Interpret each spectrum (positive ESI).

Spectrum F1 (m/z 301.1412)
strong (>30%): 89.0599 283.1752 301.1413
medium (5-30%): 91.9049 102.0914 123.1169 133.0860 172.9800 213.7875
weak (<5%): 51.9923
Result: Small ions: 123.1169 C9H15+, 89.0599 C4H9O2+. Often a marker: 89.0599 (polyethylene glycol unit); isomers are possible. Retention 4.0 min.

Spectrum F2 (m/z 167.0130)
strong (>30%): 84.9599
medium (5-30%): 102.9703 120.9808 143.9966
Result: Likely inorganic or metal-containing ion. Estimated probability 0.80. Retention 3.5 min.

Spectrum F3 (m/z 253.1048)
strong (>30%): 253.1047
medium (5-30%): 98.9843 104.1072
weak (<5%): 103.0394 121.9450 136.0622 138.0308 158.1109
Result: Small ions: 104.1072 C5H14NO+, 103.0394 C4H7O3+. Often a marker: 104.1072 (choline); isomers are possible. Retention 3.5 min.

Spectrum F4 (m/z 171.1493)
strong (>30%): 72.0447 [C3H6NO+ (loss of C6H13N)] 89.0712 [C3H9N2O+ (loss of C6H10)] 171.1490 [C9H19N2O+ (precursor)]
medium (5-30%): 83.0858 [C6H11+ (loss of C3H8N2O)] 111.0442 148.9770
weak (<5%): 55.0546 [C4H7+] 88.9528 90.0746 155.0704
Result: [M+H]+ of C9H18N2O; a weak lead is 3-Cyclohexyl-1,1-dimethylurea, CN(C)C(=O)NC1CCCCC1 or something close to it. Estimated probability 0.56. Retention 3.8 min.
Candidates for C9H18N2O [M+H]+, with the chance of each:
- 3-Cyclohexyl-1,1-dimethylurea, CN(C)C(=O)NC1CCCCC1 32%
- other 68%

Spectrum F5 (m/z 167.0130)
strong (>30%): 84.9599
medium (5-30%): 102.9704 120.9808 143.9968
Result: Likely inorganic or metal-containing ion. Estimated probability 0.80. Retention 3.7 min.

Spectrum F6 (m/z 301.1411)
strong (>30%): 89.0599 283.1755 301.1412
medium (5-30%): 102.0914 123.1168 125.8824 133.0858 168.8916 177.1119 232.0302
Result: Small ions: 123.1168 C9H15+, 89.0599 C4H9O2+. Often a marker: 89.0599 (polyethylene glycol unit); isomers are possible. Retention 3.6 min.

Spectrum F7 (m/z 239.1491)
strong (>30%): 89.0599 [C4H9O2+] 133.0858 [C6H13O3+]
medium (5-30%): 177.1121 [C8H17O4+ (loss of C2H6O2)] 239.1480 [C10H23O6+ (precursor)]
weak (<5%): 90.0629
Result: [M+H]+ of C10H22O6; probably pentaethylene glycol, OCCOCCOCCOCCOCCO or a near isomer. Estimated probability 0.81. Retention 3.9 min.
Candidates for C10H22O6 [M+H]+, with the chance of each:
- pentaethylene glycol, OCCOCCOCCOCCOCCO 44%
- other 56%

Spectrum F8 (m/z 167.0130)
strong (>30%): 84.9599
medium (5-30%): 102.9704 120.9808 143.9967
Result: Likely inorganic or metal-containing ion. Estimated probability 0.80. Retention 3.8 min.

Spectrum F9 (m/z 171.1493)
strong (>30%): 72.0447 [C3H6NO+ (loss of C6H13N)] 89.0711 [C3H9N2O+ (loss of C6H10)] 171.1490 [C9H19N2O+ (precursor)]
medium (5-30%): 83.0858 [C6H11+ (loss of C3H8N2O)] 148.9770
weak (<5%): 55.0546 [C4H7+]
Result: [M+H]+ of C9H18N2O; a weak lead is 3-Cyclohexyl-1,1-dimethylurea, CN(C)C(=O)NC1CCCCC1 or something close to it. Estimated probability 0.56. Retention 3.8 min.
Candidates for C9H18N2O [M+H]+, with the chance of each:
- 3-Cyclohexyl-1,1-dimethylurea, CN(C)C(=O)NC1CCCCC1 32%
- other 68%

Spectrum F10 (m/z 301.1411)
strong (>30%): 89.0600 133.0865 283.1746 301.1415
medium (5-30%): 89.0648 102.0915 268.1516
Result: Small ions: 133.0865 C6H13O3+, 89.0600 C4H9O2+. Often a marker: 133.0865 (polyethylene glycol unit), 89.0600 (polyethylene glycol unit); isomers are possible. Retention 3.5 min.

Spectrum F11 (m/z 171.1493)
strong (>30%): 72.0447 [C3H6NO+ (loss of C6H13N)] 89.0711 [C3H9N2O+ (loss of C6H10)] 111.0441 155.0701 171.1490 [C9H19N2O+ (precursor)]
medium (5-30%): 55.0547 [C4H7+] 83.0494 [C5H7O+ (loss of C4H12N2)] 83.0858 [C6H11+ (loss of C3H8N2O)] 101.0598 129.0545
Result: C9H19N2O+; most likely C9H18N2O as [M+H]+. No structure assigned. Estimated probability 0.87. Retention 3.7 min.
Candidates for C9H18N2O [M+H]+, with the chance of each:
- 3-Cyclohexyl-1,1-dimethylurea, CN(C)C(=O)NC1CCCCC1 10%
- other 90%

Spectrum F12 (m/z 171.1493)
strong (>30%): 72.0447 [C3H6NO+ (loss of C6H13N)] 89.0711 [C3H9N2O+ (loss of C6H10)] 171.1490 [C9H19N2O+ (precursor)]
medium (5-30%): 83.0858 [C6H11+ (loss of C3H8N2O)] 148.9767
weak (<5%): 55.0547 [C4H7+] 88.9529
Result: C9H19N2O+; most likely C9H18N2O as [M+H]+. No structure assigned. Estimated probability 0.89. Retention 3.5 min.
Candidates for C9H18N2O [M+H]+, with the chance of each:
- 3-Cyclohexyl-1,1-dimethylurea, CN(C)C(=O)NC1CCCCC1 14%
- other 86%

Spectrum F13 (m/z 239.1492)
strong (>30%): 89.0599 [C4H9O2+] 133.0857 [C6H13O3+]
medium (5-30%): 107.0705 [C4H11O3+] 195.1225 [C8H19O5+ (loss of C2H4O)] 239.1489 [C10H23O6+ (precursor)]
weak (<5%): 90.0630 95.0854 [C7H11+]
Result: [M+H]+ of C10H22O6; probably pentaethylene glycol, OCCOCCOCCOCCOCCO or a near isomer. Likely class: Organooxygen compounds. Estimated probability 0.80. Retention 3.9 min.
Candidates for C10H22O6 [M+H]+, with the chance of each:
- pentaethylene glycol, OCCOCCOCCOCCOCCO 44%
- other 56%

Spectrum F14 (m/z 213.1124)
strong (>30%): 111.0804 [C7H11O+] 169.0858 [C9H13O3+ (loss of C2H4O)]
medium (5-30%): 74.0968 81.0701 [C6H9+] 84.9598 88.0760 88.9529 109.0650 [C7H9O+] 139.0753 [C8H11O2+ (loss of C3H6O2)] 211.0683
Result: C11H17O4+; most likely C11H16O4 as [M+H]+. No structure assigned. Estimated probability 0.84. Retention 3.8 min.

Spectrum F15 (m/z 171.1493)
strong (>30%): 72.0447 [C3H6NO+ (loss of C6H13N)] 89.0711 [C3H9N2O+ (loss of C6H10)] 171.1490 [C9H19N2O+ (precursor)]
medium (5-30%): 83.0858 [C6H11+ (loss of C3H8N2O)] 148.9769
weak (<5%): 55.0547 [C4H7+]
Result: C9H19N2O+; most likely C9H18N2O as [M+H]+. No structure assigned. Estimated probability 0.89. Retention 3.5 min.
Candidates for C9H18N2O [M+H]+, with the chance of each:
- 3-Cyclohexyl-1,1-dimethylurea, CN(C)C(=O)NC1CCCCC1 14%
- other 86%

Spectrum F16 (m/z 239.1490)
strong (>30%): 89.0600 [C4H9O2+] 133.0860 [C6H13O3+]
medium (5-30%): 239.1494 [C10H23O6+ (precursor)]
weak (<5%): 178.0120
Result: Tentatively pentaethylene glycol, OCCOCCOCCOCCOCCO (C10H22O6, [M+H]+). Estimated probability 0.65. Retention 3.5 min.
Candidates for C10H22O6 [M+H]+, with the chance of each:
- pentaethylene glycol, OCCOCCOCCOCCOCCO 65%
- other 35%

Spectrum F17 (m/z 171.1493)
strong (>30%): 72.0448 [C3H6NO+ (loss of C6H13N)] 89.0712 [C3H9N2O+ (loss of C6H10)] 171.1491 [C9H19N2O+ (precursor)]
medium (5-30%): 83.0858 [C6H11+ (loss of C3H8N2O)] 148.9768
weak (<5%): 55.0547 [C4H7+]
Result: [M+H]+ of C9H18N2O; a weak lead is 3-Cyclohexyl-1,1-dimethylurea, CN(C)C(=O)NC1CCCCC1 or something close to it. Estimated probability 0.56. Retention 3.9 min.
Candidates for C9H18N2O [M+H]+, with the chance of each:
- 3-Cyclohexyl-1,1-dimethylurea, CN(C)C(=O)NC1CCCCC1 32%
- other 68%

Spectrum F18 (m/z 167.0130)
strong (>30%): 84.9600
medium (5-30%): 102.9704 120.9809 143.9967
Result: Likely inorganic or metal-containing ion. Estimated probability 0.80. Retention 3.6 min.

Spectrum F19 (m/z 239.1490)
strong (>30%): 89.0599 [C4H9O2+] 133.0859 [C6H13O3+]
medium (5-30%): 90.0634 239.1490 [C10H23O6+ (precursor)]
weak (<5%): 83.0860 [C6H11+] 107.0702 [C4H11O3+]
Result: [M+H]+ of C10H22O6; probably pentaethylene glycol, OCCOCCOCCOCCOCCO or a near isomer. Estimated probability 0.80. Retention 3.8 min.
Candidates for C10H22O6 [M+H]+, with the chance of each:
- pentaethylene glycol, OCCOCCOCCOCCOCCO 44%
- other 56%

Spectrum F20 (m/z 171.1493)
strong (>30%): 72.0447 [C3H6NO+ (loss of C6H13N)] 89.0712 [C3H9N2O+ (loss of C6H10)] 171.1491 [C9H19N2O+ (precursor)]
medium (5-30%): 83.0494 [C5H7O+ (loss of C4H12N2)] 83.0858 [C6H11+ (loss of C3H8N2O)] 101.0598 111.0442 129.0546 148.9771 155.0701
Result: [M+H]+ of C9H18N2O; a weak lead is 3-Cyclohexyl-1,1-dimethylurea, CN(C)C(=O)NC1CCCCC1 or something close to it. Estimated probability 0.55. Retention 3.6 min.
Candidates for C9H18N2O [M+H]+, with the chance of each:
- 3-Cyclohexyl-1,1-dimethylurea, CN(C)C(=O)NC1CCCCC1 31%
- other 69%

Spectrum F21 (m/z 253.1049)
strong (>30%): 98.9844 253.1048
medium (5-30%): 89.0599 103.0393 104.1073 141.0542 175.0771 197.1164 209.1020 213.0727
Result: Small ions: 104.1073 C5H14NO+, 103.0393 C4H7O3+, 89.0599 C4H9O2+. Often a marker: 104.1073 (choline), 89.0599 (polyethylene glycol unit); isomers are possible. Retention 3.6 min.

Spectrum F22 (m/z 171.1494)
strong (>30%): 72.0447 [C3H6NO+ (loss of C6H13N)] 89.0711 [C3H9N2O+ (loss of C6H10)] 171.1490 [C9H19N2O+ (precursor)]
medium (5-30%): 83.0858 [C6H11+ (loss of C3H8N2O)] 148.9770
weak (<5%): 55.0547 [C4H7+] 107.0858 [C8H11+ (loss of CH8N2O)]
Result: [M+H]+ of C9H18N2O; a weak lead is 3-Cyclohexyl-1,1-dimethylurea, CN(C)C(=O)NC1CCCCC1 or something close to it. Estimated probability 0.56. Retention 3.9 min.
Candidates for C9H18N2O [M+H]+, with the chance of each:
- 3-Cyclohexyl-1,1-dimethylurea, CN(C)C(=O)NC1CCCCC1 32%
- other 68%

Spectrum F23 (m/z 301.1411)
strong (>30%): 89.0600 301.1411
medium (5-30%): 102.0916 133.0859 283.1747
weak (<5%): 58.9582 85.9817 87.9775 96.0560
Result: Small ions: 102.0916 C5H12NO+, 89.0600 C4H9O2+. Often a marker: 89.0600 (polyethylene glycol unit); isomers are possible. Retention 3.8 min.

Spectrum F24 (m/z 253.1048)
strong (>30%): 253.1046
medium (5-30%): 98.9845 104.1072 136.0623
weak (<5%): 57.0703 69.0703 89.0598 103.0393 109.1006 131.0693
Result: Small ions: 109.1006 C8H13+, 104.1072 C5H14NO+, 103.0393 C4H7O3+, 89.0598 C4H9O2+, 69.0703 C5H9+, 57.0703 C4H9+. Often a marker: 104.1072 (choline), 89.0598 (polyethylene glycol unit); isomers are possible. Retention 3.6 min.

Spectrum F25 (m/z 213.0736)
strong (>30%): 111.0805 [C7H11O+] 213.0733
medium (5-30%): 74.0967 88.0758 88.9528 169.0855 211.0686
weak (<5%): 81.0700 [C6H9+] 84.9597 139.0750 [C8H11O2+ (loss of H3NaO3)]
Result: Best ion formula, uncertain: C8H14NaO5+. This spectrum alone may not be enough to confirm it. Estimated probability 0.66. Retention 3.6 min.

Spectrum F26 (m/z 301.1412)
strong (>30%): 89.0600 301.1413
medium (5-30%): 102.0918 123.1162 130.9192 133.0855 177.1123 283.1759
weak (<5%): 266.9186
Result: Small ions: 123.1162 C9H15+, 102.0918 C5H12NO+, 89.0600 C4H9O2+. Often a marker: 89.0600 (polyethylene glycol unit); isomers are possible. Retention 3.9 min.

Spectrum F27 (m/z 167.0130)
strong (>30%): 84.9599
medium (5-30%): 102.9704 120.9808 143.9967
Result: Likely inorganic or metal-containing ion. Estimated probability 0.80. Retention 4.0 min.

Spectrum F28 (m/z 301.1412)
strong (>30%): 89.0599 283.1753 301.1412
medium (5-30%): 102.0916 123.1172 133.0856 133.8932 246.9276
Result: Small ions: 123.1172 C9H15+, 102.0916 C5H12NO+, 89.0599 C4H9O2+. Often a marker: 89.0599 (polyethylene glycol unit); isomers are possible. Retention 3.9 min.

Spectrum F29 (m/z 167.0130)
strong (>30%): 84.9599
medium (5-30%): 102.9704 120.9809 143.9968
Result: Likely inorganic or metal-containing ion. Estimated probability 0.80. Retention 3.8 min.

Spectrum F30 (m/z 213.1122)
strong (>30%): 111.0805 [C7H11O+] 169.0857 [C9H13O3+ (loss of C2H4O)]
medium (5-30%): 84.9600 88.0760 88.9527 95.0858 [C7H11+] 107.0854 [C8H11+] 109.0650 [C7H9O+] 139.0752 [C8H11O2+ (loss of C3H6O2)] 211.0694
Result: C11H17O4+; most likely C11H16O4 as [M+H]+. No structure assigned. Estimated probability 0.86. Retention 3.7 min.

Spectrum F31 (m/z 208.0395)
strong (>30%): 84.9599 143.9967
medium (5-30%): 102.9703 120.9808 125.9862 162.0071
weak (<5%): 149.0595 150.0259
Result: Reads as calcium adduct ion (CaC7H10N3O2+). Estimated probability 0.80. Retention 3.7 min.

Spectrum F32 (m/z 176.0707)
strong (>30%): 176.0705 [C10H10NO2+ (precursor)]
medium (5-30%): 88.0218 119.0491 [C8H7O+ (loss of C2H3NO)] 161.0470 [C9H7NO2+•]
weak (<5%): 58.0655 59.0495 91.0543 [C7H7+ (loss of C3H3NO2)] 130.0322 157.0423 174.1267
Result: C10H10NO2+; most likely C10H9NO2 as [M+H]+. No structure assigned. Estimated probability 0.86. Retention 3.5 min.

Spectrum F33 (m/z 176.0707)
strong (>30%): 176.0704 [C10H10NO2+ (precursor)]
medium (5-30%): 59.0495 88.0218 119.0492 [C8H7O+ (loss of C2H3NO)] 161.0471 [C9H7NO2+•] 174.1274
weak (<5%): 58.0655 91.0542 [C7H7+ (loss of C3H3NO2)] 157.0427 159.1166
Result: C10H10NO2+; most likely C10H9NO2 as [M+H]+. No structure assigned. Estimated probability 0.86. Retention 3.5 min.

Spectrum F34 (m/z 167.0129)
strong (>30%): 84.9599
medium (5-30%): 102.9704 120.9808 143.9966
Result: Likely inorganic or metal-containing ion. Estimated probability 0.80. Retention 3.5 min.

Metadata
Organism: Mitragyna speciosa
Instrument: Q Exactive Plus
Sample metadata: method: positive mode, Q Exactive Plus; strain: red vein; material: leaf
Data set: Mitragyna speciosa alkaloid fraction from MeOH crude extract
